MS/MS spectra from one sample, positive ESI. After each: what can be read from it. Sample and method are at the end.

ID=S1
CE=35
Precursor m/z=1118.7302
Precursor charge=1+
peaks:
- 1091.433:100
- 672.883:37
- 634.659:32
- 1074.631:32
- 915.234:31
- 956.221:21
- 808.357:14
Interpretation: Ion formula probably C60H96N9O11+. This ion alone may not settle the call. Some main peaks are unassigned, so the spectrum may be mixed. RT = 2477 s

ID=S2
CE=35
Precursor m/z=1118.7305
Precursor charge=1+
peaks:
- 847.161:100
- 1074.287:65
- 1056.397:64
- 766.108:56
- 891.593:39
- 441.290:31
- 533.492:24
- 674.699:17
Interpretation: Ion formula probably C60H96N9O11+. This ion alone may not settle the call. Some main peaks are unassigned, so the spectrum may be mixed. RT = 2475 s

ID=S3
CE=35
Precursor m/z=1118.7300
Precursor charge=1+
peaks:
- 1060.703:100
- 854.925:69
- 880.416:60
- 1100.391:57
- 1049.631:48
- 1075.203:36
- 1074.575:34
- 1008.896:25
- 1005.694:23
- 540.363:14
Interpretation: Ion formula probably C60H96N9O11+. This ion alone may not settle the call. Some main peaks are unassigned, so the spectrum may be mixed. RT = 2461 s

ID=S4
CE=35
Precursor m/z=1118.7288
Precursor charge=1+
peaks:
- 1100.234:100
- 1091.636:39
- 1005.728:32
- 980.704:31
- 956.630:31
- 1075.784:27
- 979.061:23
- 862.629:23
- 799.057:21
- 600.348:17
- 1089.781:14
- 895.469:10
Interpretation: Ion formula probably C60H96N9O11+. This ion alone may not settle the call. Some main peaks are unassigned, so the spectrum may be mixed. RT = 2449 s

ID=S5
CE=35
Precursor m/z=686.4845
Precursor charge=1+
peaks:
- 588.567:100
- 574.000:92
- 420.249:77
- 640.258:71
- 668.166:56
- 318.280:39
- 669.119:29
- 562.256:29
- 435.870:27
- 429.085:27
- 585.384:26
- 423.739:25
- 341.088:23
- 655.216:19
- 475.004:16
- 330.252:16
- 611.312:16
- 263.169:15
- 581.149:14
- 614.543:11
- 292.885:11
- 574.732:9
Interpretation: Ion formula probably C38H70O8P+. What was isolated is the M+1 isotope of that ion. RT = 2462 s

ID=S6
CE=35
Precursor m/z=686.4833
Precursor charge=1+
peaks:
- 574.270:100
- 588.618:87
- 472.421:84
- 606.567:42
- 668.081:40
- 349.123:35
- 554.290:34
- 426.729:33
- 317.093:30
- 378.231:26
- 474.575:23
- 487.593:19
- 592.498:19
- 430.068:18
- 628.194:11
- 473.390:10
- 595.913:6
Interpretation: Ion formula probably C38H70O8P+. What was isolated is the M+1 isotope of that ion. RT = 2473 s

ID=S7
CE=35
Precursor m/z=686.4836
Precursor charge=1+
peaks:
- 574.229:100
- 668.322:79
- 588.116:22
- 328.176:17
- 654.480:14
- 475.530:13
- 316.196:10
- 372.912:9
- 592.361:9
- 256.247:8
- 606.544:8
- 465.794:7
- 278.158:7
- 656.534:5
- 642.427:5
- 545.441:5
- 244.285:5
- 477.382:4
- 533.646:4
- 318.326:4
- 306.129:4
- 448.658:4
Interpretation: Ion formula probably C38H70O8P+. What was isolated is the M+1 isotope of that ion. RT = 2471 s

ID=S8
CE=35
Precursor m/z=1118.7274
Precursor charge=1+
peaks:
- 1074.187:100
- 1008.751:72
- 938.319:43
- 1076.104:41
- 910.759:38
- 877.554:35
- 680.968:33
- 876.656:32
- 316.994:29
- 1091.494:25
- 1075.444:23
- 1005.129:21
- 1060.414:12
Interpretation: Ion formula probably C60H96N9O11+. This ion alone may not settle the call. Some main peaks are unassigned, so the spectrum may be mixed. RT = 2478 s

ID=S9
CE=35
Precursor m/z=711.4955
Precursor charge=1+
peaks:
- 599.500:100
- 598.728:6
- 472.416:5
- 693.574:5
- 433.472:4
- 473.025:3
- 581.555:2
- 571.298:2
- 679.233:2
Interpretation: Ion formula probably C40H72O8P+. RT = 2456 s.
Possible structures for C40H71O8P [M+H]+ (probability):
CCCCCC=CCC=CCCCCCCCC(=O)OCC(COP(=O)(O)OC)OC(=O)CCCCCCCC=CCC=CCCCCC 0.08
CCC=CCC=CCC=CCCCCCCCCCC(=O)OC(COC(=O)CCCCCCCC=CCCCCCC)COP(=O)(O)OC 0.08
CCC=CCC=CCC=CCCCCCCCC(=O)OC(COC(=O)CCCCCCCC=CCCCCCCCC)COP(=O)(O)OC 0.07
CCC=CCC=CCC=CCCCCCC(=O)OC(COC(=O)CCCCCCCCCC=CCCCCCCCC)COP(=O)(O)OC 0.07
CCCCC=CCC=CCCCCCCCC(=O)OCC(COP(=O)(O)OC)OC(=O)CCCCCCCC=CCC=CCCCCCC 0.05
something else 0.65

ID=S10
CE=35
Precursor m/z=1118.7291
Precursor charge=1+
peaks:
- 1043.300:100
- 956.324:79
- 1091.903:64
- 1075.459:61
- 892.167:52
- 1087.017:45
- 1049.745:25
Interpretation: Ion formula probably C60H96N9O11+. This ion alone may not settle the call. Some main peaks are unassigned, so the spectrum may be mixed. RT = 2451 s

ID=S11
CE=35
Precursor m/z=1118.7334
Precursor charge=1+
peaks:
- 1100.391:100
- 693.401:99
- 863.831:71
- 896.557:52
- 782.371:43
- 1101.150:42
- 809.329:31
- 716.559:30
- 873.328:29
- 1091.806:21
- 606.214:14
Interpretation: Ion formula probably C60H96N9O11+. This ion alone may not settle the call. Some main peaks are unassigned, so the spectrum may be mixed. RT = 2469 s

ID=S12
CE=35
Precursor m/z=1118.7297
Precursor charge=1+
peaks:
- 791.519:100
- 794.246:75
- 809.419:46 = C40H57N8O10+
- 788.271:36
- 1023.598:34
- 616.122:28
- 948.556:26 = C49H74N9O10+ (C11H22O lost)
- 464.162:23
- 962.586:22
- 942.634:17
- 645.047:14
Interpretation: Ion formula probably C60H96N9O11+. This ion alone may not settle the call. RT = 2460 s

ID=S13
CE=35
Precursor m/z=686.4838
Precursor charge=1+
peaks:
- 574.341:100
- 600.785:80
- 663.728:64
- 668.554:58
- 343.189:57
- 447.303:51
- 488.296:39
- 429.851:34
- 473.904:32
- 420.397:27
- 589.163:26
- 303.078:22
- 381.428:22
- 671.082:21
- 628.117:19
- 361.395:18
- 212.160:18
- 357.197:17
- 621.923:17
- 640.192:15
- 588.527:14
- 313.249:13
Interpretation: Ion formula probably C37H68NO10+. Some main peaks are unassigned, so the spectrum may be mixed. RT = 2458 s

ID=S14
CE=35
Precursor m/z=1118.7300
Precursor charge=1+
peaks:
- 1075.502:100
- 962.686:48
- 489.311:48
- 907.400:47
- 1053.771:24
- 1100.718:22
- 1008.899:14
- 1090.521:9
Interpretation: Ion formula probably C60H96N9O11+. This ion alone may not settle the call. Some main peaks are unassigned, so the spectrum may be mixed. RT = 2480 s

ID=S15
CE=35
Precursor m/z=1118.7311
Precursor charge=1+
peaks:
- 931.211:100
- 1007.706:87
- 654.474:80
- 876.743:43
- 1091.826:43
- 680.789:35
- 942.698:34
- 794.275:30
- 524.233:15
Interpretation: Ion formula probably C60H96N9O11+. This ion alone may not settle the call. RT = 2457 s

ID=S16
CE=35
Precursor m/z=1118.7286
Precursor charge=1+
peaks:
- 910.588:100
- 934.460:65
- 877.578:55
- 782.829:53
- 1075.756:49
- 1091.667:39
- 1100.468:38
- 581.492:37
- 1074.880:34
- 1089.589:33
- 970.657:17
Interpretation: Ion formula probably C60H96N9O11+. This ion alone may not settle the call. Some main peaks are unassigned, so the spectrum may be mixed. RT = 2463 s

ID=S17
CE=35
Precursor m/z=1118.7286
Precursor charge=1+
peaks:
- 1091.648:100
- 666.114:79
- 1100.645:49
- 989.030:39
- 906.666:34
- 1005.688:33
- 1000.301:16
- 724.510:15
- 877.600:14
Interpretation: Ion formula probably C60H96N9O11+. This ion alone may not settle the call. Some main peaks are unassigned, so the spectrum may be mixed. RT = 2473 s

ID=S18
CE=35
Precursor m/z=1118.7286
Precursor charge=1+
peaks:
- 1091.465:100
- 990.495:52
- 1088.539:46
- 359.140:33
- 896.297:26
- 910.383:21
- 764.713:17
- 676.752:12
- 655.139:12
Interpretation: Ion formula probably C60H96N9O11+. This ion alone may not settle the call. Some main peaks are unassigned, so the spectrum may be mixed. RT = 2467 s

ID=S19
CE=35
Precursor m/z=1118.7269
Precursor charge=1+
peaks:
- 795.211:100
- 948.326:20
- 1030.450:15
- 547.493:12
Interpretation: Ion formula probably C60H96N9O11+. This ion alone may not settle the call. Some main peaks are unassigned, so the spectrum may be mixed. RT = 2448 s

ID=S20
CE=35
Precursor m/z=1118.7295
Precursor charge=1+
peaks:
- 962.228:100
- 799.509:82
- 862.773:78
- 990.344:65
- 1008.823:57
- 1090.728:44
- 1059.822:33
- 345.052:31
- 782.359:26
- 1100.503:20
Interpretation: Ion formula probably C60H96N9O11+. This ion alone may not settle the call. Some main peaks are unassigned, so the spectrum may be mixed. RT = 2471 s

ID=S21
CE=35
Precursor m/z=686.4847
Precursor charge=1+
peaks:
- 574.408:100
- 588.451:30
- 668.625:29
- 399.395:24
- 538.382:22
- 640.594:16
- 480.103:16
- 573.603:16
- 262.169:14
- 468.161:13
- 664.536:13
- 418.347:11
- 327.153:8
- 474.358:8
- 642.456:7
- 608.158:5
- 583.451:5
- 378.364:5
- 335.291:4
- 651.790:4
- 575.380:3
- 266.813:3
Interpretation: Ion formula probably C38H70O8P+. What was isolated is the M+1 isotope of that ion. RT = 2470 s

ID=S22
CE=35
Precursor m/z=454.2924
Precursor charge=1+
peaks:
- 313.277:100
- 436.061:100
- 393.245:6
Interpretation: Ion formula probably C21H45NO7P+. This scan alone may not settle the call. RT = 2481 s

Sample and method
Source given for the study: Brassica oleracea var. capitata
Acquired on: LTQ-FT (Thermo Fisher Scientific)
Sample: cultivar: K7-705; organism: Brassica oleracea var. capitata; tissue: leaf
Study: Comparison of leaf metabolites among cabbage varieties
